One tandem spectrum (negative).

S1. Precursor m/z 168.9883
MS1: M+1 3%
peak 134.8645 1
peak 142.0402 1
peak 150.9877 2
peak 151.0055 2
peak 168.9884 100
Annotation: Likely inorganic or metal-containing ion. Observed at 58 s. Energy setting: 30.

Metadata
Organism or sample type: Homo sapiens
Mass spectrometer: Thermo Q Exactive Plus Orbitrap
Preparation in this study: Cells quenched on dry ice with acidified ACN/MeOH/water plus 15N5-ADP; HILIC amide column, Q Exactive Plus, negative mode, full MS 60-900 m/z with data-dependent MS2.
This injection: strain: H441; time: end of labelling (14.5 h); method: HILIC amide, negative mode, 1,2-13C-glucose labelling; genotype: wild type; treatment: KEAP1 inhibitor; material: cell culture medium
Dataset: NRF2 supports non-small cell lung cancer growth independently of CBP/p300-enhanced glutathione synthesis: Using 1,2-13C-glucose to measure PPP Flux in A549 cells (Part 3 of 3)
